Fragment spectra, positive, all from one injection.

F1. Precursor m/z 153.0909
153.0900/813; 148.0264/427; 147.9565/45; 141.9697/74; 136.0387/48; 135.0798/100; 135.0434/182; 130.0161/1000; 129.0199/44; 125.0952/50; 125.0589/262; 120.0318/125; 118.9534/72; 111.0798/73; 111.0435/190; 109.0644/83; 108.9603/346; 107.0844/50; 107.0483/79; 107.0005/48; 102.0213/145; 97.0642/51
Ion formula C9H13O2+; adduct and structure open. Retention 0.6 min.

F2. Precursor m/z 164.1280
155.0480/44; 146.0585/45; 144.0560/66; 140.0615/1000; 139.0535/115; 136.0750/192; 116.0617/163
Ion formula probably C7H18NO3+. Retention 0.6 min.

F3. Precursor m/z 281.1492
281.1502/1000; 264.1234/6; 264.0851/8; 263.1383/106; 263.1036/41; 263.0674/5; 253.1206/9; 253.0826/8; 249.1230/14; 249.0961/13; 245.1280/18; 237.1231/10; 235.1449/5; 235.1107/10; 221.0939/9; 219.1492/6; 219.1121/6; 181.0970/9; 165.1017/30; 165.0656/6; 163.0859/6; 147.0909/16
Losses from the precursor: H2O to 263.1383, CH4O to 249.1230, 2 H2O to 245.1280. Fragments with one fitting formula: 165.1017 C9H13N2O+, 147.0909 C9H11N2+. Retention 0.7 min.

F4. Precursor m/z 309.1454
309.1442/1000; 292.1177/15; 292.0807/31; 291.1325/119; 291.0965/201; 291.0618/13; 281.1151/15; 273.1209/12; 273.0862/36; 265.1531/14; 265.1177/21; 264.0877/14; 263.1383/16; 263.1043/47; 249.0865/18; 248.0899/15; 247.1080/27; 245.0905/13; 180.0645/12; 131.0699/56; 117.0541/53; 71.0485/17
Fragments with one fitting formula: 131.0699 C6H11O3+, 117.0541 C5H9O3+. Retention 1.3 min.

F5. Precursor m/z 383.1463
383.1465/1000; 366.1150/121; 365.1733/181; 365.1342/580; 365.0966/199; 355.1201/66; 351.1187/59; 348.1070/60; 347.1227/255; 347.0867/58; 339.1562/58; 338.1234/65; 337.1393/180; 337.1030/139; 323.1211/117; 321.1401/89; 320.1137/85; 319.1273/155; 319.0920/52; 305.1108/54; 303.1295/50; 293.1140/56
Losses from the precursor: H2O to 365.1342, CH3NO to 338.1234, CH2O2 to 337.1393, C2H6O to 337.1030. Retention 2.1 min.

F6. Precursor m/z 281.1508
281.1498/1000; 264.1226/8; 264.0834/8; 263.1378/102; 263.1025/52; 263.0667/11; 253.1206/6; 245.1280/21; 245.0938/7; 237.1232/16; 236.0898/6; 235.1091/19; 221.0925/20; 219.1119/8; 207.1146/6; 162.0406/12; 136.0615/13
Losses from the precursor: 2 H2O to 245.1280, C2H6O to 235.1091. Retention 2.1 min.

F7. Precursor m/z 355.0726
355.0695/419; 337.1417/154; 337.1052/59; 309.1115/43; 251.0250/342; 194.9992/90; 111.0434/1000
Fragments with one fitting formula: 111.0434 C6H7O2+. Tentative formulas, best first: C19H16O5P+ (42% of fragment height); C20H16ClO4+ (42% of fragment height). Retention 2.2 min.

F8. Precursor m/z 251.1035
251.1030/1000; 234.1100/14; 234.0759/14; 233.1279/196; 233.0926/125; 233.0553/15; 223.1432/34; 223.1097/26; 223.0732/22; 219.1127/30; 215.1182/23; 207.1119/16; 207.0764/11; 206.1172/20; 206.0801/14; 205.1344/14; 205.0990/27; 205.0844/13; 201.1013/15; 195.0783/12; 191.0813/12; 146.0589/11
Ion formula C12H15N2O4+; adduct and structure open. Retention 2.2 min.

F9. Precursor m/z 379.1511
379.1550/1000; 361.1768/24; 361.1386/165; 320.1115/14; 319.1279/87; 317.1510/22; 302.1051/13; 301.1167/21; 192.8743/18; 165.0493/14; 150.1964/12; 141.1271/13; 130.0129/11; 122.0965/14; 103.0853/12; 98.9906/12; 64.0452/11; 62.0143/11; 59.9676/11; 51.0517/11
Losses from the precursor: H2O to 361.1386. Fragments with one fitting formula: 141.1271 C9H17O+, 122.0965 C8H12N+. Tentative formulas, best first: C18H23N2O7+ (56% of fragment height). Retention 2.7 min.

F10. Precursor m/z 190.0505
190.0499/1000 = precursor; 162.0896/20; 162.0544/316 = C9H8NO2+
[M+H]+ of C10H7NO3; best candidate, uncertain: Kynurenic acid, O=C(O)c1cc(=O)c2ccccc2[nH]1. Retention 2.7 min.
Structure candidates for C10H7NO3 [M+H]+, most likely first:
Kynurenic acid, O=C(O)c1cc(=O)c2ccccc2[nH]1 (61%)
8-hydroxy-2-quinolinecarboxylic acid, O=C(O)c1ccc2cccc(O)c2n1 (5%)
not listed (34%)

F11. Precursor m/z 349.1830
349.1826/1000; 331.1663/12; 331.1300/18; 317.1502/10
Ion formula probably C14H30NaO8+. Another ion of the same compound would help confirm this. Retention 3.2 min.

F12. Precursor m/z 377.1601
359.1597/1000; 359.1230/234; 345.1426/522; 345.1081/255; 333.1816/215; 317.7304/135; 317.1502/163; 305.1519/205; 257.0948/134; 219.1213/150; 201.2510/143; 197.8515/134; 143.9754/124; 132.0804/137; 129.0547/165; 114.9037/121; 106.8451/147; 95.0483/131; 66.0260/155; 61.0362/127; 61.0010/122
Fragments with one fitting formula: 132.0804 C9H10N+, 129.0547 C6H9O3+. Retention 3.5 min.

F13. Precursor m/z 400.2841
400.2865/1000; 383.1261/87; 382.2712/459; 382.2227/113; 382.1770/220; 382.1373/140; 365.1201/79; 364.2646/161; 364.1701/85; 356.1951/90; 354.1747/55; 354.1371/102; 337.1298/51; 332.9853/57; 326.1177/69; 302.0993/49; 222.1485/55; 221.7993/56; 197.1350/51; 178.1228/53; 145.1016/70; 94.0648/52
Ion formula C25H38NO3+; adduct and structure open. Retention 3.8 min.

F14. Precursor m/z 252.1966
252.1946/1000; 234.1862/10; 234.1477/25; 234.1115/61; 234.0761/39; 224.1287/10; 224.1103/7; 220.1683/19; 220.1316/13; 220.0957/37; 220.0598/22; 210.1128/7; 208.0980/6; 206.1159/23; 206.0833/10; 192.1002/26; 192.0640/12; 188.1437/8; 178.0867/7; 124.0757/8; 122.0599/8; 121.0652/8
Losses from the precursor: H2O to 234.1862. Fragments with one fitting formula: 124.0757 C7H10NO+, 122.0599 C7H8NO+. Retention 4.0 min.

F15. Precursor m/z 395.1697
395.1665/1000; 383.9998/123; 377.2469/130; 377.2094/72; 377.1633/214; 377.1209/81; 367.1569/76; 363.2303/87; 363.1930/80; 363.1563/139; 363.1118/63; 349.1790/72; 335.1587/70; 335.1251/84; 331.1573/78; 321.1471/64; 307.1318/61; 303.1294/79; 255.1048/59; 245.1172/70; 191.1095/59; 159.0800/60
Ion formula probably C20H27O8+. Retention 4.8 min.

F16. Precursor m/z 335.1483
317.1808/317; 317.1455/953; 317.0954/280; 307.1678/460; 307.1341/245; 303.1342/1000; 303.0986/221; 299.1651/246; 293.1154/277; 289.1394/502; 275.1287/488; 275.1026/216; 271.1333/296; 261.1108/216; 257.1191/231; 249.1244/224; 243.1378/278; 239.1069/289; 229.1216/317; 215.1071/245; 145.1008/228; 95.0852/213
Fragments with one fitting formula: 145.1008 C11H13+, 95.0852 C7H11+. Retention 5.1 min.

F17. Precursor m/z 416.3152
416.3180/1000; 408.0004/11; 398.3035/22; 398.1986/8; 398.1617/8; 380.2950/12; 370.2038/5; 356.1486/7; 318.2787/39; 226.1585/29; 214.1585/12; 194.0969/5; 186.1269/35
Losses from the precursor: H2O to 398.3035. Tentative formulas, best first: C26H42NO3+ (57% of fragment height). Under C26H42NO3+: assigned ions: 398.3035 C26H40NO2+, 318.2787 C21H36NO+, 226.1585 C16H20N+, 214.1585 C15H20N+, 186.1269 C13H16N+. Retention 5.5 min.

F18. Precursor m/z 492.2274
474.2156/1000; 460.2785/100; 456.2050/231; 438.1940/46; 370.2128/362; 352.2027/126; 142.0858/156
Losses from the precursor: H2O to 474.2156, 2 H2O to 456.2050. Fragments with one fitting formula: 142.0858 C7H12NO2+. Retention 5.7 min.

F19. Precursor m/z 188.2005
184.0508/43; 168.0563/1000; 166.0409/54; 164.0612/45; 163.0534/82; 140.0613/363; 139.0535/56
Ion formula C11H26NO+; adduct and structure open. A better scan would help confirm this. Retention 6.0 min.

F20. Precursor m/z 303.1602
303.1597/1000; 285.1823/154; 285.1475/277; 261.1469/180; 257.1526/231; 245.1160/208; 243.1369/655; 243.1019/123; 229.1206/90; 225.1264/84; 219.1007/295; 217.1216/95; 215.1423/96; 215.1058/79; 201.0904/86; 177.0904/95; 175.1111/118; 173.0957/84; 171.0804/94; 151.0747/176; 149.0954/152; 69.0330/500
Fragments with one fitting formula: 149.0954 C10H13O+, 69.0330 C4H5O+. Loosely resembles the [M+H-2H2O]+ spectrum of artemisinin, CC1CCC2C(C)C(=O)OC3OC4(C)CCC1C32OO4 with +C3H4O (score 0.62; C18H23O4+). Retention 6.7 min.

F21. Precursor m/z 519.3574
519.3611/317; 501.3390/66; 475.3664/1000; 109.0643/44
Losses from the precursor: CO2 to 475.3664. Tentative formulas, best first: C31H52O4P+ (90% of fragment height); C33H47N2O3+ (90% of fragment height). The first would be C31H51O4P as [M+H]+. Retention 7.5 min.

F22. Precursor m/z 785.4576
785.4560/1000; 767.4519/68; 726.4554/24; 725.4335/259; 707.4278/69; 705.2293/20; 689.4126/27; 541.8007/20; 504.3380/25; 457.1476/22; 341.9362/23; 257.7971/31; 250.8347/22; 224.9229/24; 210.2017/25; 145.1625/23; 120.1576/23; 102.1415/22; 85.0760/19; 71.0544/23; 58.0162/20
Losses from the precursor: C2H4O2 to 725.4335. Fragments with one fitting formula: 85.0760 C4H9N2+. Retention 7.8 min.

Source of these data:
Source given for the study: environmental samples
Mass spectrometer: LTQ Orbitrap Elite
Preparation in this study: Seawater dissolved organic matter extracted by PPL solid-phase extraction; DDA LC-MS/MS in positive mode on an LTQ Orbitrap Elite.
Sample metadata: method: positive mode DDA LC-MS/MS, LTQ Orbitrap Elite; setting: coastal pier, diel sampling; extract: PPL solid-phase extraction; material: seawater dissolved organic matter
Project: Scripps Diel Pier Study 2022 DOM Positive Mode
